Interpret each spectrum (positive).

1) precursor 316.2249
316.225|100 <precursor>
106.087|12 <C4H12NO2+>
88.076|6 <C4H10NO+>
298.311|3
188.116|2
81.070|2 <C6H9+>
95.086|2 <C7H11+>
109.102|1 <C8H13+>
270.275|1
85.102|1 <C6H13+>
Best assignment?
A weak lead: FA 18:3;O amide, C18H31NO2, [M+Na]+. This ion alone may not settle the call. It comes off at 10.1 min.

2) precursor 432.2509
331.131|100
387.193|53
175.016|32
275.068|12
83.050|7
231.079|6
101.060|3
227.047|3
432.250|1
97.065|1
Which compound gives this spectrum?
Neutral losses: C2H7N to 387.193. Formula candidates: C21H39NO6P+ (score 0.62, explains 92%). If C21H39NO6P+: peaks explained: 387.193 C19H32O6P+, 331.131 C15H24O6P+, 275.068 C11H16O6P+, 231.079 C10H16O4P+, 175.016 C6H8O4P+, 83.050 C5H7O+. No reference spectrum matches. It comes off at 9.5 min.

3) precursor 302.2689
302.269|100 <precursor>
120.066|30 <C4H10NO3+>
267.196|22
249.185|16
256.264|10 <C16H34NO+ (CH2O2 lost)>
88.076|7 <C4H10NO+>
165.127|7 <C11H17O+>
102.055|7 <C4H8NO2+>
85.102|4 <C6H13+>
81.071|3 <C6H9+>
What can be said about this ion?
C17H36NO3+; most likely C17H35NO3 as [M+H]+. No structure assigned. It comes off at 9.1 min.
Structure candidates for C17H35NO3 [M+H]+, most likely first: CCCCCCCCCCCCCNC(C(=O)O)C(C)O (10%) | not listed (90%)

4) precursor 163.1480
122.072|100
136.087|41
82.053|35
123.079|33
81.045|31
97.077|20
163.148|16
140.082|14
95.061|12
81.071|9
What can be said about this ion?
The ion is C12H19+. Possibly formed in the source. Some main peaks are unassigned, so the spectrum may be mixed. It comes off at 11.4 min.

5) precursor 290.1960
169.086|100
127.076|31 <C7H11O2+>
227.128|29 <C12H19O4+ (C2H9NO lost)>
109.065|28 <C7H9O+>
101.060|23 <C5H9O2+>
167.107|19
111.044|16 <C6H7O2+>
139.112|16 <C9H15O+>
255.124|16
185.118|14 <C10H17O3+>
Identity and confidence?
Best ion formula, uncertain: C14H28NO5+. It comes off at 3.8 min.

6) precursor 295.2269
90.977|100
149.133|94 <C11H17+>
109.102|53 <C8H13+>
295.226|49 <precursor>
277.216|47 <C18H29O2+ (H2O lost)>
158.964|42
278.219|38
95.086|35 <C7H11+>
107.086|33 <C8H11+>
81.070|23 <C6H9+>
Best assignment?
The ion is C18H31O3+. It comes off at 10.1 min.

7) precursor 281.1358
281.137|100 <precursor>
223.094|74 <C10H16NaO4+ (C3H6O lost)>
123.042|38 <C5H8NaO2+>
165.053|15 <C7H10NaO3+>
181.084|14 <C8H14NaO3+>
90.977|3
82.946|2
103.040|2
216.952|1
207.008|1
Identity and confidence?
C13H22NaO5+; most likely C13H22O5 as [M+Na]+. No structure assigned. It comes off at 3.8 min.

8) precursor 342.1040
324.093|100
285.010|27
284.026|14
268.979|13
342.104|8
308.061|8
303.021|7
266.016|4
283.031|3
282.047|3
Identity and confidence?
Neutral losses: H2O to 324.093. Formula candidates: C15H21ClN3O2S+ (score 0.28, explains 46%); C12H24NO6S2+ (score 0.10, explains 46%). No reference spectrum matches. It comes off at 7.7 min.

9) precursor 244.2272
227.201|100 <C14H27O2+ (NH3 lost)>
244.227|85 <precursor>
95.086|32 <C7H11+>
226.217|25 <C14H28NO+ (H2O lost)>
109.102|25 <C8H13+>
85.102|12 <C6H13+>
83.086|11 <C6H11+>
191.179|9 <C14H23+ (2 H2O + NH3 lost)>
81.070|9 <C6H9+>
183.175|9 <C12H23O+ (C2H7NO lost)>
What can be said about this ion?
Tentatively N-lauroylethanolamine, CCCCCCCCCCCC(=O)NCCO or a related isomer (C14H29NO2, [M+H]+). Likely class: Organonitrogen compounds. It comes off at 9.8 min.
Structure candidates for C14H29NO2 [M+H]+, most likely first: N-lauroylethanolamine, CCCCCCCCCCCC(=O)NCCO (51%) | N-(3-hydroxypropyl)undecanamide, CCCCCCCCCCC(=O)NCCCO (11%) | 2-aminoethyl dodecanoate, CCCCCCCCCCCC(=O)OCCN (5%) | not listed (33%)

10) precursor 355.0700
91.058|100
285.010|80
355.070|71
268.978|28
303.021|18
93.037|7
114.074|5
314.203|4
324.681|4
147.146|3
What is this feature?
Reads as siloxane background ion. It comes off at 11.1 min.

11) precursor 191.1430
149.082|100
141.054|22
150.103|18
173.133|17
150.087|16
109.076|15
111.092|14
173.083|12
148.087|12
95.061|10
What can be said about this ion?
Best ion formula, uncertain: C13H19O+. The call may need more than this one scan. Some main peaks are unassigned, so the spectrum may be mixed. It comes off at 11.4 min.

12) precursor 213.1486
119.086|100 <C9H11+ (C3H10O3 lost)>
177.128|83 <C12H17O+ (2 H2O lost)>
195.138|68 <C12H19O2+ (H2O lost)>
135.117|53 <C10H15+ (C2H6O3 lost)>
95.050|49 <C6H7O+>
137.096|44 <C9H13O+ (C3H8O2 lost)>
159.117|40 <C12H15+ (3 H2O lost)>
111.081|37 <C7H11O+>
149.133|27 <C11H17+ (CH2O2 + H2O lost)>
133.101|27 <C10H13+ (C2H8O3 lost)>
What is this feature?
C12H21O3+; most likely C12H20O3 as [M+H]+. No structure assigned. It comes off at 7.1 min.

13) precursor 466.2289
155.070|100 <C8H11O3+>
87.045|76 <C4H7O2+>
259.118|40 <C12H19O6+>
173.081|38 <C8H13O4+>
277.128|20 <C12H21O7+>
191.092|18 <C8H15O5+>
105.055|13 <C4H9O3+>
241.107|11
345.155|7 <C16H25O8+>
363.167|6 <C16H27O9+>
Identity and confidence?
[M+NH4]+ of C20H32O11, probably CC(O)CC(=O)OC(C)CC(=O)OC(C)CC(=O)OC(C)CC(=O)OC(C)CC(=O)O. It comes off at 7.2 min.
Structure candidates for C20H32O11 [M+NH4]+, most likely first: CC(O)CC(=O)OC(C)CC(=O)OC(C)CC(=O)OC(C)CC(=O)OC(C)CC(=O)O (74%) | not listed (26%)

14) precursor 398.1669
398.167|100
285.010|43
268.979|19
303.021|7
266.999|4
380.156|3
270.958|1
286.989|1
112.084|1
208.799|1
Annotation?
Reads as siloxane background ion. It comes off at 8.7 min.

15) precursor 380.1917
87.045|100 <C4H7O2+>
155.070|76 <C8H11O3+>
173.081|45 <C8H13O4+>
259.117|34
191.092|32 <C8H15O5+>
105.055|23 <C4H9O3+>
277.128|13 <C12H21O7+>
241.108|6
314.215|4
200.190|4
Identity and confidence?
[M+NH4]+ of C16H26O9, probably CC(O)CC(=O)OC(C)CC(=O)OC(C)CC(=O)OC(C)CC(=O)O. It comes off at 6.2 min.
Structure candidates for C16H26O9 [M+NH4]+, most likely first: CC(O)CC(=O)OC(C)CC(=O)OC(C)CC(=O)OC(C)CC(=O)O (71%) | not listed (29%)

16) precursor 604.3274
135.081|100 <C9H11O+ (*C(C)(C)c1ccc(O)cc1)>
209.117|18 <C12H17O3+ (*C(C)(C)c1ccc(OCC(O)CO)cc1)>
493.260|11 <C30H37O6+>
97.065|6 <C6H9O+>
419.221|6
107.049|5 <C7H7O+>
111.081|5 <C7H11O+>
123.081|4 <C8H11O+>
95.086|4
261.301|3
What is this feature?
[M+NH4]+ of C36H42O7, probably CC(C)(c1ccc(O)cc1)c1ccc(OCC(O)COc2ccc(C(C)(C)c3ccc(OCC(O)CO)cc3)cc2)cc1. It comes off at 9.9 min.
Structure candidates for C36H42O7 [M+NH4]+, most likely first: CC(C)(c1ccc(O)cc1)c1ccc(OCC(O)COc2ccc(C(C)(C)c3ccc(OCC(O)CO)cc3)cc2)cc1 (74%) | CC(C)(c1ccc(OCC(O)CO)cc1)c1ccc(Oc2ccc(C(C)(C)c3ccc(OCC(O)CO)cc3)cc2)cc1 (4%) | not listed (22%)

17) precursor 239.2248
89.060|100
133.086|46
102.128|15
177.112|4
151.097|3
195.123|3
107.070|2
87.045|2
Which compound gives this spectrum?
By mass alone: 102.128 C6H16N+. Formula: undetermined. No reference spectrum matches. It comes off at 0.7 min.

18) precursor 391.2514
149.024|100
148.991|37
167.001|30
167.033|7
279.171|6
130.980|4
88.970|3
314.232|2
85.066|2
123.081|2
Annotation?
Formula candidates: C20H39O5S+ (score 0.89, explains 68%). Top candidate: [M+H]+ of C20H38O5S. If C20H39O5S+: main product ions: 167.001 C4H7O5S+, 148.991 C4H5O4S+. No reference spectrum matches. It comes off at 10.9 min.

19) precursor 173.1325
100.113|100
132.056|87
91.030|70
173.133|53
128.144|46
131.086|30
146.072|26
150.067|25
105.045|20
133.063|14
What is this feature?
Best ion formula, uncertain: C13H17+. The call may need more than this one scan. Some main peaks are unassigned, so the spectrum may be mixed. It comes off at 11.4 min.

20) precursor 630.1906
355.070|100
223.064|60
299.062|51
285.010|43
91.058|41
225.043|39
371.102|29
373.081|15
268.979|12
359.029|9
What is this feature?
Reads as siloxane background ion. It comes off at 12.0 min.

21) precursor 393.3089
393.308|100 <precursor>
335.304|51 <C19H40N2NaO+ (C2H2O2 lost)>
290.245|36 <C17H33NNaO+>
126.053|34 <C4H9NNaO2+>
149.023|22
268.264|18 <C17H34NO+>
150.026|15
151.029|8
123.081|7 <C8H11O+>
95.086|4 <C7H11+>
Best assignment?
Likely Myristamidopropyl betaine, CCCCCCCCCCCCCC(=O)NCCC[N+](C)(C)CC(=O)[O-] or a close isomer (C21H42N2O3, [M+Na]+). It comes off at 9.6 min.
Structure candidates for C21H42N2O3 [M+Na]+, most likely first: Myristamidopropyl betaine, CCCCCCCCCCCCCC(=O)NCCC[N+](C)(C)CC(=O)[O-] (71%) | not listed (29%)

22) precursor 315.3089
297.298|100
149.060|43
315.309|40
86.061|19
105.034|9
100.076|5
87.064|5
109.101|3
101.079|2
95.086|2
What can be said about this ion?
The ion is C19H40NO2+. What was isolated is the M+1 isotope of that ion. It comes off at 9.9 min.

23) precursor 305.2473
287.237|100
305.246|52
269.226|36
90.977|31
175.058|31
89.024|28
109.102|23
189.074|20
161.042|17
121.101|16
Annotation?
Neutral losses: H2O to 287.237, 2 H2O to 269.226. By mass alone: 121.101 C9H13+, 109.102 C8H13+, 89.024 C3H5O3+. Formula: undetermined. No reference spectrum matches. It comes off at 10.8 min.

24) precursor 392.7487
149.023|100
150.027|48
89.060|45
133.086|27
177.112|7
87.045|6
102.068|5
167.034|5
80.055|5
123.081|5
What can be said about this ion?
By mass alone: 149.023 C8H5O3+, 133.086 C6H13O3+, 89.060 C4H9O2+. Commonly read as 149.023 (phthalate), 133.086 (polyethylene glycol unit), 89.060 (polyethylene glycol unit), though other structures fit. Formula: undetermined. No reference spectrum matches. It comes off at 5.1 min.

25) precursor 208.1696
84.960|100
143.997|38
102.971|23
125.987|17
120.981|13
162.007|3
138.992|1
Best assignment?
Best ion formula, uncertain: C13H22NO+. This ion alone may not settle the call. Some main peaks are unassigned, so the spectrum may be mixed. It comes off at 7.4 min.

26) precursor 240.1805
89.060|100 <C4H9O2+>
195.123|67 <C8H19O5+ (C2H7N lost)>
90.064|50
133.086|47
134.089|32
103.040|19 <C4H7O3+>
103.132|9
102.128|9
107.071|6 <C4H11O3+ (*OCCOCCO)>
183.203|4
Annotation?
[M+NH4]+ of C10H22O5, probably 3,6,9,12-Tetraoxatetradecan-1-ol, CCOCCOCCOCCOCCO. It comes off at 0.7 min.
Structure candidates for C10H22O5 [M+NH4]+, most likely first: 3,6,9,12-Tetraoxatetradecan-1-ol, CCOCCOCCOCCOCCO (74%) | not listed (26%)

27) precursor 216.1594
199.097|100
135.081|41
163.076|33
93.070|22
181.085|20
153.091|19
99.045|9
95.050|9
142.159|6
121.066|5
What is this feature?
Best ion formula, uncertain: C11H22NO3+. Some main peaks are unassigned, so the spectrum may be mixed. It comes off at 3.2 min.

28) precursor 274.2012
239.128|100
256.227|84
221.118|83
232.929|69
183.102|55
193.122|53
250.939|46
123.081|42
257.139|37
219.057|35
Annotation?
Best ion formula, uncertain: C14H28NO4+. It comes off at 4.6 min.

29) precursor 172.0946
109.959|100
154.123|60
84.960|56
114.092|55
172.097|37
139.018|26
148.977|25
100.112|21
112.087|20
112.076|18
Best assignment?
By mass alone: 112.087 C5H10N3+, 100.112 C6H14N+. Formula: undetermined. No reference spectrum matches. It comes off at 0.6 min.

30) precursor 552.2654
155.070|100 <C8H11O3+>
87.045|45 <C4H7O2+>
259.117|28 <C12H19O6+>
173.081|24 <C8H13O4+>
191.091|14 <C8H15O5+>
345.153|12
277.129|11 <C12H21O7+>
241.107|11 <C12H17O5+>
105.055|8 <C4H9O3+>
363.165|7
What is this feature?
[M+NH4]+ of C24H38O13, probably CC(O)CC(=O)OC(C)CC(=O)OC(C)CC(=O)OC(C)CC(=O)OC(C)CC(=O)OC(C)CC(=O)O. Likely class: Carboxylic acids and derivatives. It comes off at 8.1 min.
Structure candidates for C24H38O13 [M+NH4]+, most likely first: CC(O)CC(=O)OC(C)CC(=O)OC(C)CC(=O)OC(C)CC(=O)OC(C)CC(=O)OC(C)CC(=O)O (76%) | not listed (24%)

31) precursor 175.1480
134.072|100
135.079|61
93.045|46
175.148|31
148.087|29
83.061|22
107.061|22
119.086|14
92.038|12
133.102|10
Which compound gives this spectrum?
The ion is C13H19+. Possibly formed in the source. Some main peaks are unassigned, so the spectrum may be mixed. It comes off at 11.4 min.

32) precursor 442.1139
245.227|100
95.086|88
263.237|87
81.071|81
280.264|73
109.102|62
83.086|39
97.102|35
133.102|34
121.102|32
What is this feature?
By mass alone: 133.102 C10H13+, 121.102 C9H13+, 109.102 C8H13+, 97.102 C7H13+, 95.086 C7H11+, 83.086 C6H11+, 81.071 C6H9+. Formula: undetermined. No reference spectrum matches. It comes off at 11.2 min.

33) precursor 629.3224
135.081|100 <C9H11O+>
234.113|65 <C13H16NO3+>
518.253|14
173.096|12 <C12H13O+>
107.050|7 <C7H7O+>
147.080|4 <C10H11O+>
357.149|3
161.096|2
518.180|2
325.181|2
Which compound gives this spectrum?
C37H45N2O7+; most likely C37H41NO7 as [M+NH4]+. No structure assigned. It comes off at 10.1 min.
Structure candidates for C37H41NO7 [M+NH4]+, most likely first: CC(C)(c1ccc(O)cc1)c1ccc(OCC(O)COc2ccc(C(C)(C)c3ccc(OCC4CNC(=O)O4)cc3)cc2)cc1 (in silico) (19%) | not listed (81%)

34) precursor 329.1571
329.157|100 <precursor>
255.120|80
183.063|34 <C7H12NaO4+>
123.042|32 <C5H8NaO2+>
181.084|29 <C8H14NaO3+>
137.058|23 <C6H10NaO2+>
197.079|14 <C8H14NaO4+>
114.092|12
97.065|9 <C6H9O+>
115.095|9
What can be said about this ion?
C14H26NaO7+; most likely C14H26O7 as [M+Na]+. No structure assigned. It comes off at 4.8 min.

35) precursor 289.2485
226.180|100 <C13H24NO2+ (C2H9NO lost)>
180.175|11 <C12H22N+>
90.977|10
244.191|6 <C13H26NO3+ (C2H7N lost)>
163.148|4 <C12H19+>
208.170|4 <C13H22NO+ (C2H11NO2 lost)>
220.935|4
181.159|2
198.186|2
81.071|2
What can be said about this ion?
Best ion formula, uncertain: C15H33N2O3+. It comes off at 7.4 min.

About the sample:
Instrument: Q Exactive
Run type: blank
Project: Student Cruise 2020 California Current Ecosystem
